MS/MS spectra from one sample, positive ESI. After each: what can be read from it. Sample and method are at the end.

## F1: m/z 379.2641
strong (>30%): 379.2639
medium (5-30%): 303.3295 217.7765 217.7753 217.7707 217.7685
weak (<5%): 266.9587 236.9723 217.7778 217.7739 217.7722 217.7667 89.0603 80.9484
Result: By mass alone: 89.0603 C4H9O2+. Retention 1941 s.

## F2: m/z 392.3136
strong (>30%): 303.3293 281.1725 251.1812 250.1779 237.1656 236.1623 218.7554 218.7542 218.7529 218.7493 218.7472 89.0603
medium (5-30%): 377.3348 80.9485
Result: By mass alone: 89.0603 C4H9O2+. Commonly read as 89.0603 (polyethylene glycol unit), though other structures fit. Retention 1929 s.

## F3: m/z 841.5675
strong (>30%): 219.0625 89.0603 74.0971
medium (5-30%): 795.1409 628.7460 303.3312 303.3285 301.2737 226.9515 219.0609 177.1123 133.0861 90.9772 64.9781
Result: By mass alone: 133.0861 C6H13O3+, 89.0603 C4H9O2+. Commonly read as 133.0861 (polyethylene glycol unit), 89.0603 (polyethylene glycol unit), though other structures fit. Retention 1949 s.

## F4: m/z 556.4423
strong (>30%): 133.0861 [C6H13O3+] 89.0603 [C4H9O2+]
medium (5-30%): 177.1123 [C8H17O4+]
weak (<5%): 371.2277 217.1612 217.1599 217.1536 134.0895 131.0705 130.0865 107.0707 90.0636 87.0446 74.0971
Result: [M+NH4]+ of C28H58O9; probably Octaethylene glycol monododecyl ether, CCCCCCCCCCCCOCCOCCOCCOCCOCCOCCOCCOCCO or a near isomer. Class: Organooxygen compounds. Retention 1986 s.
Candidates for C28H58O9 [M+NH4]+, with the chance of each: Octaethylene glycol monododecyl ether, CCCCCCCCCCCCOCCOCCOCCOCCOCCOCCOCCOCCO, p=72% | other, p=28%

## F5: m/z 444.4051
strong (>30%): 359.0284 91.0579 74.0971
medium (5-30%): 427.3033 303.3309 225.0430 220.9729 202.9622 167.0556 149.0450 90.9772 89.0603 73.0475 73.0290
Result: By mass alone: 149.0450 C5H9O5+, 89.0603 C4H9O2+. Commonly read as 89.0603 (polyethylene glycol unit), though other structures fit. Retention 1937 s.

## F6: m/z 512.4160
strong (>30%): 133.0861 [C6H13O3+] 89.0603 [C4H9O2+]
medium (5-30%): 327.2014 [C14H31O8+] 177.1123 [C8H17O4+]
weak (<5%): 283.1752 239.1491 216.9404 216.9382 134.0894 130.0865 107.0707 90.0636 87.0446 74.0971
Result: [M+NH4]+ of C26H54O8; a weak lead is Dodecylheptaglycol, CCCCCCCCCCCCOCCOCCOCCOCCOCCOCCOCCO or something close to it. Class: Organooxygen compounds. Retention 1993 s.
Candidates for C26H54O8 [M+NH4]+, with the chance of each: Dodecylheptaglycol, CCCCCCCCCCCCOCCOCCOCCOCCOCCOCCOCCO, p=56% | other, p=44%

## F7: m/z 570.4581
strong (>30%): 133.0861 [C6H13O3+] 89.0603 [C4H9O2+]
medium (5-30%): 303.3299 219.0750 219.0730 219.0716 177.1123 [C8H17O4+] 87.0446 [C4H7O2+] 74.0971
weak (<5%): 371.2276 219.0704 80.9485 75.1005 57.0706
Result: Tentative composition C29H64NO9+. Class: Organooxygen compounds. Retention 1939 s.

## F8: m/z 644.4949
strong (>30%): 133.0861 [C6H13O3+] 89.0603 [C4H9O2+]
medium (5-30%): 177.1123 [C8H17O4+] 87.0447 [C4H7O2+] 85.1018 [C6H13+] 74.0971 73.0655 [C4H9O+] 71.0862 [C5H11+] 57.0706 [C4H9+]
weak (<5%): 303.3310 117.0913 [C6H13O2+] 107.0707 99.1173 73.0291
Result: [M+NH4]+ of C32H66O11; a weak lead is CCCCCCCCCCCCOCCOCCOCCOCCOCCOCCOCCOCCOCCOCCO or something close to it. Class: Organooxygen compounds. Retention 1946 s.
Candidates for C32H66O11 [M+NH4]+, with the chance of each: CCCCCCCCCCCCOCCOCCOCCOCCOCCOCCOCCOCCOCCOCCO, p=34% | other, p=66%

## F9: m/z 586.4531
strong (>30%): 133.0862 [C6H13O3+] 89.0603 [C4H9O2+]
medium (5-30%): 177.1124 [C8H17O4+] 85.1018 [C6H13+] 74.0971 73.0655 [C4H9O+] 71.0862 [C5H11+] 57.0706 [C4H9+]
weak (<5%): 303.3289 134.0895 117.0914 107.0707 90.0636 87.0447 [C4H7O2+]
Result: [M+NH4]+ of C29H60O10; a weak lead is CCCCCCCCCCCOCCOCCOCCOCCOCCOCCOCCOCCOCCO or something close to it. Class: Organooxygen compounds. Retention 1948 s.
Candidates for C29H60O10 [M+NH4]+, with the chance of each: CCCCCCCCCCCOCCOCCOCCOCCOCCOCCOCCOCCOCCO, p=61% | other, p=39%

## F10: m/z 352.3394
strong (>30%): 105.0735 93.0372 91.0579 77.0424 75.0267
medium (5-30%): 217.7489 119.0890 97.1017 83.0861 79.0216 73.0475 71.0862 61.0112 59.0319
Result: By mass alone: 97.1017 C7H13+. Retention 1995 s.

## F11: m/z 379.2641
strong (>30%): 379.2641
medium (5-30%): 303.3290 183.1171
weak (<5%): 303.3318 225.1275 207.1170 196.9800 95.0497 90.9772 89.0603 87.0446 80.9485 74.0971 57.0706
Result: By mass alone: 95.0497 C6H7O+, 89.0603 C4H9O2+, 87.0446 C4H7O2+. Commonly read as 89.0603 (polyethylene glycol unit), though other structures fit. Retention 1974 s.

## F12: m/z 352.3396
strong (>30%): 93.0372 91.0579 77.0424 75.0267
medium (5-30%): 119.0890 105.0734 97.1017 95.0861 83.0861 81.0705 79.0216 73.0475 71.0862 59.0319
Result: By mass alone: 97.1017 C7H13+, 95.0861 C7H11+, 83.0861 C6H11+. Retention 1931 s.

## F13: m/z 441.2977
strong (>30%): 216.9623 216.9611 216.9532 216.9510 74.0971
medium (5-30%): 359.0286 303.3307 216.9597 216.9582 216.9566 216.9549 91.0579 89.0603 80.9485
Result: Ion formula C26H42NaO4+; adduct and structure open. A better scan would help confirm this. Much of the strong signal is not assigned to this ion. Retention 1983 s.

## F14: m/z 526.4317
strong (>30%): 133.0861 89.0603
medium (5-30%): 327.2013 [C14H31O8+] 303.3300 177.1123 74.0971
weak (<5%): 264.9671 196.9799 134.0894 129.9878 90.9772 87.0446 80.9484 57.0706
Result: Tentative composition C27H60NO8+. Class: Organooxygen compounds. Retention 1990 s.
Candidates for C27H56O8 [M+NH4]+, with the chance of each: CCCCCCCCCCCCCOCCOCCOCCOCCOCCOCCOCCO, p=13% | CC(C)CCCCCCCCCCOCCOCCOCCOCCOCCOCCOCCO, p=3% | CCCCCCCCCCCC(C)OCCOCCOCCOCCOCCOCCOCCO (in silico), p=3% | other, p=81%

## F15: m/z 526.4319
strong (>30%): 133.0862 89.0603
medium (5-30%): 217.9752 217.9740 217.9689 177.1124 74.0971
weak (<5%): 327.2015 [C14H31O8+] 303.3305 217.9765 217.9668 87.0447 80.9485 57.0706
Result: Tentative composition C27H60NO8+. Class: Organooxygen compounds. Retention 1956 s.
Candidates for C27H56O8 [M+NH4]+, with the chance of each: CCCCCCCCCCCCCOCCOCCOCCOCCOCCOCCOCCO, p=12% | CC(C)CCCCCCCCCCOCCOCCOCCOCCOCCOCCOCCO, p=3% | CCCCCCCCCCCC(C)OCCOCCOCCOCCOCCOCCOCCO (in silico), p=3% | other, p=82%

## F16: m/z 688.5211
strong (>30%): 133.0862 [C6H13O3+] 89.0603 [C4H9O2+]
medium (5-30%): 177.1124 [C8H17O4+] 87.0447 [C4H7O2+]
weak (<5%): 303.3293 221.1385 134.0895 131.0705 130.0865 107.0707 90.0636 73.0655 71.0862 57.0707
Result: C34H74NO12+; most likely C34H70O12 as [M+NH4]+. No structure assigned. Class: Organooxygen compounds. Retention 1975 s.
Candidates for C34H70O12 [M+NH4]+, with the chance of each: CCCCCCCCCCCCOCCOCCOCCOCCOCCOCCOCCOCCOCCOCCOCCO, p=36% | CCCCCCCCCCC(C)OCCOCCOCCOCCOCCOCCOCCOCCOCCOCCOCCO (in silico), p=4% | other, p=60%

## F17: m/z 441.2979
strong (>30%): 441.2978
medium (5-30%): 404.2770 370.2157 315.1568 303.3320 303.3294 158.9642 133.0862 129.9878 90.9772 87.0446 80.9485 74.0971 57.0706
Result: By mass alone: 133.0862 C6H13O3+, 87.0446 C4H7O2+. Commonly read as 133.0862 (polyethylene glycol unit), though other structures fit. Retention 1956 s.

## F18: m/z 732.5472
strong (>30%): 133.0861 [C6H13O3+] 89.0603 [C4H9O2+]
medium (5-30%): 177.1123 [C8H17O4+] 117.0913 [C6H13O2+] 87.0447 [C4H7O2+] 85.1018 [C6H13+] 73.0655 [C4H9O+] 71.0862 [C5H11+] 57.0706 [C4H9+]
weak (<5%): 219.7771 107.0707 99.1173 97.1017 90.0636
Result: C36H78NO13+; most likely C36H74O13 as [M+NH4]+. No structure assigned. Class: Organooxygen compounds. Retention 1925 s.
Candidates for C36H74O13 [M+NH4]+, with the chance of each: CCCCCCCCCCCCOCCOCCOCCOCCOCCOCCOCCOCCOCCOCCOCCOCCO, p=30% | other, p=70%

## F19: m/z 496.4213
strong (>30%): 133.0861 89.0603
medium (5-30%): 283.1753 [C12H27O7+] 219.0645 177.1123 74.0971
weak (<5%): 303.3303 239.1490 219.0630 195.1229 107.0706 90.0636 71.0862 57.0706
Result: C26H58NO7+; most likely C26H54O7 as [M+NH4]+. No structure assigned. Retention 1947 s.
Candidates for C26H54O7 [M+NH4]+, with the chance of each: 3,6,9,12,15,18-Hexaoxadotriacontan-1-ol, CCCCCCCCCCCCCCOCCOCCOCCOCCOCCOCCO, p=30% | CCCCCCCCCCCCC(C)OCCOCCOCCOCCOCCOCCO (in silico), p=7% | other, p=63%

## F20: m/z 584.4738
strong (>30%): 133.0861 [C6H13O3+] 89.0603 [C4H9O2+]
medium (5-30%): 216.9279 216.9267 216.9254 216.9186 177.1123 [C8H17O4+] 74.0971
weak (<5%): 371.2277 303.3314 216.9238 216.9222 216.9165 87.0447 [C4H7O2+]
Result: [M+NH4]+ of C30H62O9; a weak lead is CCCCCCCCCCCCCCOCCOCCOCCOCCOCCOCCOCCOCCO or something close to it. Class: Organooxygen compounds. Retention 1938 s.
Candidates for C30H62O9 [M+NH4]+, with the chance of each: CCCCCCCCCCCCCCOCCOCCOCCOCCOCCOCCOCCOCCO, p=56% | other, p=44%

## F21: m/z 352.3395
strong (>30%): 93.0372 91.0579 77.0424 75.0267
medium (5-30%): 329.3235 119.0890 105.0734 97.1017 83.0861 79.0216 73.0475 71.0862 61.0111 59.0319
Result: By mass alone: 97.1017 C7H13+, 83.0861 C6H11+. Retention 1962 s.

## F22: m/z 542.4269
strong (>30%): 133.0861 [C6H13O3+] 89.0603 [C4H9O2+]
medium (5-30%): 303.3292 177.1123 [C8H17O4+] 134.0895 85.1018 [C6H13+] 74.0971 71.0862 [C5H11+] 57.0706 [C4H9+]
weak (<5%): 338.9208 99.1173 90.0636 87.0446 73.0655
Result: [M+NH4]+ of C27H56O9; a weak lead is CCCCCCCCCCCOCCOCCOCCOCCOCCOCCOCCOCCO or something close to it. Class: Organooxygen compounds. Retention 1951 s.
Candidates for C27H56O9 [M+NH4]+, with the chance of each: CCCCCCCCCCCOCCOCCOCCOCCOCCOCCOCCOCCO, p=59% | other, p=41%

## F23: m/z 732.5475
strong (>30%): 133.0861 [C6H13O3+] 89.0603 [C4H9O2+]
medium (5-30%): 177.1123 [C8H17O4+] 87.0447 [C4H7O2+]
weak (<5%): 303.3293 134.0894 131.0705 117.0913 107.0707 90.0636 73.0655 57.0706
Result: [M+NH4]+ of C36H74O13; a weak lead is CCCCCCCCCCCCOCCOCCOCCOCCOCCOCCOCCOCCOCCOCCOCCOCCO or something close to it. Class: Organooxygen compounds. Retention 1980 s.
Candidates for C36H74O13 [M+NH4]+, with the chance of each: CCCCCCCCCCCCOCCOCCOCCOCCOCCOCCOCCOCCOCCOCCOCCOCCO, p=53% | other, p=47%

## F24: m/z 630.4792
strong (>30%): 133.0861 [C6H13O3+] 89.0603 [C4H9O2+]
medium (5-30%): 218.7989 218.7976 218.7682 218.7663 177.1124 [C8H17O4+] 87.0446 [C4H7O2+] 85.1018 [C6H13+] 74.0971 73.0655 [C4H9O+] 71.0862 [C5H11+] 57.0706 [C4H9+]
weak (<5%): 218.7964
Result: [M+NH4]+ of C31H64O11; a weak lead is CCCCCCCCCCCOCCOCCOCCOCCOCCOCCOCCOCCOCCOCCO or something close to it. Class: Organooxygen compounds. Retention 1944 s.
Candidates for C31H64O11 [M+NH4]+, with the chance of each: CCCCCCCCCCCOCCOCCOCCOCCOCCOCCOCCOCCOCCOCCO, p=58% | other, p=42%

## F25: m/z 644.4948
strong (>30%): 133.0862 [C6H13O3+] 89.0603 [C4H9O2+]
medium (5-30%): 177.1124 [C8H17O4+] 87.0447 [C4H7O2+]
weak (<5%): 303.3306 221.1387 134.0895 131.0705 107.0707 90.0637 73.0655 71.0862
Result: C32H70NO11+; most likely C32H66O11 as [M+NH4]+. No structure assigned. Class: Organooxygen compounds. Retention 1977 s.
Candidates for C32H66O11 [M+NH4]+, with the chance of each: CCCCCCCCCCCCOCCOCCOCCOCCOCCOCCOCCOCCOCCOCCO, p=37% | CC(C)CC(C)CC(CC(C)C)OCCOCCOCCOCCOCCOCCOCCOCCOCCOCCO, p=6% | CCCCCCCCCCC(C)OCCOCCOCCOCCOCCOCCOCCOCCOCCOCCO (in silico), p=4% | other, p=53%

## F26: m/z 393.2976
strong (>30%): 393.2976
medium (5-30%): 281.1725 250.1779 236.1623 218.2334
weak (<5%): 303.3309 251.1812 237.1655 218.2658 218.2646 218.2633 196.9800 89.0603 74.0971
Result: Tentative composition C22H42NaO4+. This spectrum alone may not be enough to confirm it. Retention 1934 s.

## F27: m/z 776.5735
strong (>30%): 133.0861 [C6H13O3+] 89.0603 [C4H9O2+]
medium (5-30%): 303.3309 219.0673 [C15H9NO+•] 177.1123 [C8H17O4+] 87.0446 [C4H7O2+]
weak (<5%): 219.0691 216.9229 117.0914 90.9772 90.0637 82.9455 74.0971 73.0655
Result: Tentative composition C38H82NO14+. Retention 1974 s.

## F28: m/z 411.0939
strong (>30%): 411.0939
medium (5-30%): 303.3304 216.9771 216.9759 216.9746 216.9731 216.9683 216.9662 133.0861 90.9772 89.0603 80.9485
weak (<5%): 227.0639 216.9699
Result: By mass alone: 133.0861 C6H13O3+, 89.0603 C4H9O2+. Commonly read as 133.0861 (polyethylene glycol unit), 89.0603 (polyethylene glycol unit), though other structures fit. Retention 1928 s.

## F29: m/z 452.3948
strong (>30%): 133.0861 89.0603
medium (5-30%): 239.1490 [C10H23O6+] 219.0591 177.1123 151.0966 [C6H15O4+] 74.0971
weak (<5%): 303.3305 219.0611 219.0578 154.9693 80.9484 71.0862 57.0706 [C4H9+]
Result: [M+NH4]+ of C24H50O6; a weak lead is CCCCCCCCCCCCCCOCCOCCOCCOCCOCCO or something close to it. Class: Organooxygen compounds. Retention 1932 s.
Candidates for C24H50O6 [M+NH4]+, with the chance of each: CCCCCCCCCCCCCCOCCOCCOCCOCCOCCO, p=52% | other, p=48%

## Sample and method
Species: Vipera
MS platform: Q Exactive HF
Preparation in this study: Venom samples analysed native or reduced with TCEP; top-down LC-MS/MS on Q Exactive HF.
Study design: Top-down proteomics of venoms from twelve Turkish viper species. Each venom was analysed native and after reduction with TCEP to characterise venom proteoforms including disulfide-bonded ones.
Material: venom
Treatment: native (not reduced)
Study: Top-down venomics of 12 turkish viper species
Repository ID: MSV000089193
